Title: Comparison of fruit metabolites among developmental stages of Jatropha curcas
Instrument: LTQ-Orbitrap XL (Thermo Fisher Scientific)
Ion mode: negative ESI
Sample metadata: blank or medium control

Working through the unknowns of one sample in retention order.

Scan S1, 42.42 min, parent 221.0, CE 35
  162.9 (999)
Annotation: Tentative composition C8H5Cl2O3-. What was isolated is the M+2 isotope of that ion.

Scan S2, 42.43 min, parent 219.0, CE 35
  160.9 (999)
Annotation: Tentative composition C8H5Cl2O3-.

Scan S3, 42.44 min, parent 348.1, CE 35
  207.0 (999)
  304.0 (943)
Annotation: Tentatively Ampicillin, CC1(C)SC2C(NC(=O)C(N)c3ccccc3)C(=O)N2C1C(=O)O or a related isomer (C16H19N3O4S, [M-H]-). A better scan would help confirm this.
Possible structures for C16H19N3O4S [M-H]- (probability): Ampicillin, CC1(C)SC2C(NC(=O)C(N)c3ccccc3)C(=O)N2C1C(=O)O (0.56); CC1(C)SC2CN(NC(=O)Cc3ccccc3)C(=O)N2C1C(=O)O (0.03); CC1(C(=O)O)CSC2C(NC(=O)C(N)c3ccccc3)C(=O)N2C1 (0.03); none of these (0.38)

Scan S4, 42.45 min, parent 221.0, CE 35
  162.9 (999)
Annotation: Tentative composition C8H5Cl2O3-. What was isolated is the M+2 isotope of that ion.

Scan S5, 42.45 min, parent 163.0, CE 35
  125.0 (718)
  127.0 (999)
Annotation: Tentative composition C6H3Cl2O-. What was isolated is the M+2 isotope of that ion.

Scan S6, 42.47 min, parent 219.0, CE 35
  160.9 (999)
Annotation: Tentative composition C8H5Cl2O3-.

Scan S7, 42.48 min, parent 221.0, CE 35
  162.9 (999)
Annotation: Ion formula C8H5Cl2O3-; adduct and structure open. What was isolated is the M+2 isotope of that ion.

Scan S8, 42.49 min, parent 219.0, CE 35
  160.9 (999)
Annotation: Tentative composition C8H5Cl2O3-. A better scan would help confirm this.

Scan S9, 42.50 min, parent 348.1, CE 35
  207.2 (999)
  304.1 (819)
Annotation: Tentative composition C16H18N3O4S-. A better scan would help confirm this.

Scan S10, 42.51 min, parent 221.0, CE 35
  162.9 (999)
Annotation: Tentative composition C8H5Cl2O3-. What was isolated is the M+2 isotope of that ion.

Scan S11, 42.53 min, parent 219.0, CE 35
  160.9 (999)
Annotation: Tentatively 2,4-Dichlorophenoxyacetic acid, O=C(O)COc1ccc(Cl)cc1Cl (C8H6Cl2O3, [M-H]-).

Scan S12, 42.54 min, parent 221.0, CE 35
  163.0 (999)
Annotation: Tentative composition C8H5Cl2O3-. What was isolated is the M+2 isotope of that ion.

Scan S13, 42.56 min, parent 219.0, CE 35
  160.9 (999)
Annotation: Tentative composition C8H5Cl2O3-. A better scan would help confirm this.

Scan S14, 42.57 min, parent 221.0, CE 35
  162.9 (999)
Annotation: Tentative composition C8H5Cl2O3-. What was isolated is the M+2 isotope of that ion.

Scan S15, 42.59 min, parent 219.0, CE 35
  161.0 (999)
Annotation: Tentative composition C8H5Cl2O3-.

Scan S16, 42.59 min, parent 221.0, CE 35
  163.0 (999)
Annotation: Ion formula C8H5Cl2O3-; adduct and structure open. What was isolated is the M+2 isotope of that ion.

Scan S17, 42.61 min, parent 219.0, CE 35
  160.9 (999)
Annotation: Ion formula C8H5Cl2O3-; adduct and structure open. A better scan would help confirm this.

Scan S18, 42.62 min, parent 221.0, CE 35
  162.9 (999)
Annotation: Tentative composition C8H5Cl2O3-. What was isolated is the M+2 isotope of that ion.

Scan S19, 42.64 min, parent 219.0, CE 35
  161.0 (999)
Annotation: Tentative composition C8H5Cl2O3-.

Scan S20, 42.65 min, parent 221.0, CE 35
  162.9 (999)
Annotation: Tentative composition C8H5Cl2O3-. What was isolated is the M+2 isotope of that ion.

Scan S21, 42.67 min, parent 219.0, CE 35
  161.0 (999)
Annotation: Tentative composition C8H5Cl2O3-.

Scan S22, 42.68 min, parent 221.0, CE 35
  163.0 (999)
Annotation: Ion formula C8H5Cl2O3-; adduct and structure open. What was isolated is the M+2 isotope of that ion.
